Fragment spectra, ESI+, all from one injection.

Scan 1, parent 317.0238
- vs (60-100%): 196.022 [C6H7NNaO5+]
- s (25-60%): 152.032 [C5H7NNaO3+]
- m (5-25%): 163.036; 317.024 [C9H14N2NaO5S2+ (precursor)]; 119.994; 273.033 [C8H14N2NaO3S2+ (loss of CO2)]
- w (0-5%): 110.021 [C3H5NNaO2+]; 88.022; 185.017
Result: Best ion formula, uncertain: C9H14N2NaO5S2+. Retention 112 s.

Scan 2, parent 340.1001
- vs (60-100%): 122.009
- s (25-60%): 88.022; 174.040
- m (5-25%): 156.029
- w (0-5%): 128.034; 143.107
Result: Formula candidates: C11H22N3O5S2+ 0.62. If right, neutral C11H21N3O5S2, [M+H]+. If C11H22N3O5S2+: fragments: 156.029 C6H6NO4+, 88.022 C3H6NS+. Retention 113 s.

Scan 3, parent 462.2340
- vs (60-100%): 107.049 [C7H7O+]
- m (5-25%): 133.065 [C9H9O+]
- w (0-5%): 419.718; 144.055
Result: Best ion formula, uncertain: C21H36NO10+. Retention 114 s.

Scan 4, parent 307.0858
- vs (60-100%): 307.086 [C13H15N4O3S+ (precursor)]
- s (25-60%): 204.044 [C6H10N3O3S+]; 124.087 [C6H10N3+]
- m (5-25%): 184.006 [C7H6NO3S+]; 241.108 [C13H13N4O+ (loss of H2O2S)]; 136.039 [C7H6NO2+]; 123.079 [C6H9N3+•]; 120.044 [C7H6NO+]; 148.051 [C7H6N3O+]
- w (0-5%): 93.034 [C6H5O+]; 95.061 [C5H7N2+]; 138.055 [C7H8NO2+]; 122.071 [C6H8N3+]; 108.044 [C6H6NO+]; 213.114 [C12H13N4+ (loss of CH2O3S)]; 96.068
Result: Likely Cc1cc(C)nc(NS(=O)(=O)c2ccc(NC=O)cc2)n1 (C13H14N4O3S, [M+H]+). Retention 120 s.
Chance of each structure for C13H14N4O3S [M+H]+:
  Cc1cc(C)nc(NS(=O)(=O)c2ccc(NC=O)cc2)n1 73%
  not listed 27%

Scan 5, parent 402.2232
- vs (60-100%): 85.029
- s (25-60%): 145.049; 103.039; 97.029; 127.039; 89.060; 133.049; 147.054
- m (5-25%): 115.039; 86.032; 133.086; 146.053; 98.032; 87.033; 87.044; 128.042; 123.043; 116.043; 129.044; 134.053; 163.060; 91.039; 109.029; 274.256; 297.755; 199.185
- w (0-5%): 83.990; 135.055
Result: By mass alone: 163.060 C6H11O5+, 133.086 C6H13O3+, 133.049 C5H9O4+, 127.039 C6H7O3+, 115.039 C5H7O3+, 103.039 C4H7O3+, 97.029 C5H5O2+, 91.039 C3H7O3+, 89.060 C4H9O2+, 87.044 C4H7O2+, 85.029 C4H5O2+. Possible markers: 133.086 (polyethylene glycol unit), 89.060 (polyethylene glycol unit). Retention 120 s.

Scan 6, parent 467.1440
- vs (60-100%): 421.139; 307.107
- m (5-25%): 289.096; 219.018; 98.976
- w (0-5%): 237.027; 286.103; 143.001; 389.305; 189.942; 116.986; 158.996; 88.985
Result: Likely metal adduct ion. Retention 120 s.

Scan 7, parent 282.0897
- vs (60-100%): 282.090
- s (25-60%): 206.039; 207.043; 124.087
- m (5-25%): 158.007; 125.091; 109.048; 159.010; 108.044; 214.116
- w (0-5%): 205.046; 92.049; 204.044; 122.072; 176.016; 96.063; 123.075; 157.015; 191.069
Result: By mass alone: 124.087 C6H10N3+, 108.044 C6H6NO+. Retention 120 s.

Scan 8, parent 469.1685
- vs (60-100%): 137.060 [C8H9O2+]
- s (25-60%): 159.042 [C8H8NaO2+]; 171.063 [C6H12NaO4+]; 469.168 [C20H30NaO11+ (precursor)]
- m (5-25%): 185.042 [C6H10NaO5+]; 339.106 [C14H20NaO8+]
- w (0-5%): 333.115 [C12H22NaO9+]; 438.000
Result: Likely CCC(C)(O)C(O)C(=O)OCc1ccc(OC2OC(CO)C(O)C(O)C2O)c(OC)c1 or a close isomer (C20H30O11, [M+Na]+). Retention 121 s.
Chance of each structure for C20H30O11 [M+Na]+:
  CCC(C)(O)C(O)C(=O)OCc1ccc(OC2OC(CO)C(O)C(O)C2O)c(OC)c1 23%
  not listed 77%

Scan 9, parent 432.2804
- vs (60-100%): 89.060 [C4H9O2+]; 133.086 [C6H13O3+]
- m (5-25%): 415.255 [C18H39O10+ (loss of NH3)]; 177.112 [C8H17O4+]; 87.044 [C4H7O2+]
- w (0-5%): 107.049 [C7H7O+]
Result: Likely Nonaethylene glycol, OCCOCCOCCOCCOCCOCCOCCOCCOCCO (C18H38O10, [M+NH4]+). Retention 124 s.
Chance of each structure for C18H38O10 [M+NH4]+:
  Nonaethylene glycol, OCCOCCOCCOCCOCCOCCOCCOCCOCCO 88%
  not listed 12%

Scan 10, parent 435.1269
- vs (60-100%): 167.032 [C6H8NaO4+]; 435.126 [C19H24NaO10+ (precursor)]; 107.049 [C7H7O+]
- m (5-25%): 185.042 [C6H10NaO5+]; 329.084 [C12H18NaO9+]
- w (0-5%): 129.032; 105.070; 145.049; 85.028
Result: Ion C19H24NaO10+, likely [M+Na]+ of C19H24O10; structure open. Retention 124 s.

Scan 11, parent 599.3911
- vs (60-100%): 599.390 [C31H55N2O9+ (precursor)]; 184.170 [C11H22NO+]; 216.123 [C10H18NO4+]
- s (25-60%): 298.201 [C16H28NO4+]; 84.081 [C5H10N+]; 159.065 [C7H11O4+]
- m (5-25%): 123.117 [C9H15+]; 285.181 [C14H25N2O4+]; 166.160 [C11H20N+]; 202.107 [C9H16NO4+]; 499.301 [C25H43N2O8+]; 385.267; 302.195 [C15H28NO5+]
- w (0-5%): 352.999; 575.758; 115.038 [C5H7O3+]; 102.092 [C5H12NO+]; 209.997; 83.054
Result: Best ion formula, uncertain: C31H55N2O9+. Retention 126 s.

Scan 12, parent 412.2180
- vs (60-100%): 101.096 [C6H13O+]; 85.029 [C4H5O2+]; 97.028 [C5H5O2+]
- s (25-60%): 145.049 [C6H9O4+]; 83.086 [C6H11+]; 127.039 [C6H7O3+]; 115.039 [C5H7O3+]; 133.050 [C5H9O4+]
- m (5-25%): 241.071; 259.082; 163.060 [C6H11O5+]; 263.150 [C12H23O6+]; 184.074; 277.092; 109.029 [C6H5O2+]; 245.139 [C12H21O5+]
- w (0-5%): 141.091 [C8H13O2+]; 150.077 [C5H12NO4+]; 111.081 [C7H11O+]
Result: Likely 3-Hexenylvicianoside, CCC=CCCOC1OC(COC2OCC(O)C(O)C2O)C(O)C(O)C1O or a close isomer (C17H30O10, [M+NH4]+). Retention 128 s.
Chance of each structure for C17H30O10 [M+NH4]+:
  3-Hexenylvicianoside, CCC=CCCOC1OC(COC2OCC(O)C(O)C2O)C(O)C(O)C1O 39%
  CCC=CCCOC1OC(COC2OC(CO)C(O)C2O)C(O)C(O)C1O 9%
  CCC=CCCOC1OC(COC2OCC(O)(CO)C2O)C(O)C(O)C1O 4%
  not listed 48%

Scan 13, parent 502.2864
- vs (60-100%): 163.133 [C8H19O3+]
- s (25-60%): 502.286 [C21H44NO12+ (precursor)]
- m (5-25%): 107.070 [C4H11O3+]; 89.060 [C4H9O2+]
- w (0-5%): 85.028 [C4H5O2+]; 456.131; 319.107; 157.015; 469.359
Result: Best ion formula, uncertain: C21H44NO12+. Retention 130 s.

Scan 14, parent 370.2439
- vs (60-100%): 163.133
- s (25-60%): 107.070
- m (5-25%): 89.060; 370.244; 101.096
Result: Formula candidates: C16H36NO8+ 0.87. If right, neutral C16H32O8, [M+NH4]+. If C16H36NO8+: peaks explained: 163.133 C8H19O3+, 107.070 C4H11O3+, 101.096 C6H13O+, 89.060 C4H9O2+. Retention 131 s.

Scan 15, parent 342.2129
- vs (60-100%): 163.133 [C8H19O3+]
- s (25-60%): 107.070 [C4H11O3+]; 89.060 [C4H9O2+]
- m (5-25%): 101.096 [C6H13O+]; 85.029 [C4H5O2+]
- w (0-5%): 83.086; 145.049; 127.039; 97.029
Result: Likely CCCCOCCOCCOC1OC(CO)C(O)C(O)C1O or a close isomer (C14H28O8, [M+NH4]+). Retention 131 s.
Chance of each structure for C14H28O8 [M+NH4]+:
  CCCCOCCOCCOC1OC(CO)C(O)C(O)C1O 74%
  not listed 26%

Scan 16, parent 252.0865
- vs (60-100%): 206.081 [C11H12NO3+ (loss of CH2O2)]; 120.081 [C8H10N+ phenylalanine immonium]
- s (25-60%): 188.071 [C11H10NO2+ (loss of CH2O2 + H2O)]
- m (5-25%): 146.060 [C9H8NO+]; 118.065 [C8H8N+]
- w (0-5%): 166.086
Result: Likely n-carboxyacetyl-d-phenylalanine, O=C(O)CC(=O)NC(Cc1ccccc1)C(=O)O (C12H13NO5, [M+H]+). Likely class: Carboxylic acids and derivatives. Retention 132 s.
Chance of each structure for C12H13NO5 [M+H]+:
  n-carboxyacetyl-d-phenylalanine, O=C(O)CC(=O)NC(Cc1ccccc1)C(=O)O 75%
  not listed 25%

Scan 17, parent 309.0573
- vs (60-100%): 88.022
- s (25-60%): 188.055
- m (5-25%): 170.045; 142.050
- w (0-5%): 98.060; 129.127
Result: Formula candidates: C10H17N2O5S2+ 0.70. If right, neutral C10H16N2O5S2, [M+H]+. If C10H17N2O5S2+: fragments: 170.045 C7H8NO4+, 142.050 C6H8NO3+, 98.060 C5H8NO+, 88.022 C3H6NS+. Retention 133 s.

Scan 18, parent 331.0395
- vs (60-100%): 287.049 [C9H16N2NaO3S2+ (loss of CO2)]; 166.047 [C6H9NNaO3+]
- s (25-60%): 331.039 [C10H16N2NaO5S2+ (precursor)]
- m (5-25%): 199.034 [C6H12N2NaS2+]; 245.038 [C7H14N2NaO2S2+ (loss of C3H2O3)]
- w (0-5%): 211.051; 273.814; 79.889
Result: Best ion formula, uncertain: C10H16N2NaO5S2+. Likely class: Carboxylic acids and derivatives. Retention 134 s.
Chance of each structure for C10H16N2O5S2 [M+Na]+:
  CN(C)C(=S)SCCC(NC(=O)CC(=O)O)C(=O)O (in silico) 12%
  not listed 88%

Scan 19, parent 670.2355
- vs (60-100%): 268.082 [C12H14NO6+]
- s (25-60%): 124.039 [C6H6NO2+]; 374.124 [C19H20NO7+]; 107.049 [C7H7O+]
- w (0-5%): 250.071 [C12H12NO5+]; 106.029
Result: Best ion formula, uncertain: C30H40NO16+. Retention 135 s.

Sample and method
Sample origin: Cucumis melo and Bacillus subtilis
Acquired on: Q Exactive
Preparation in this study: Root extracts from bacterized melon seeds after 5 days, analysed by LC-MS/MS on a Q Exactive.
Study design: Melon (Cucumis melo) seeds were inoculated with Bacillus and Pseudomonas strains and the roots sampled after 5 days to study promotion of seed germination. Wild-type, biosynthetic and biofilm mutant strains and a triple mutant were compared with uninoculated controls along root positions.
Sample metadata: material: seed root; setting: root position: extremo; strain: FZB42; time: 5 days
Study: Bacterized roots 3
Accession: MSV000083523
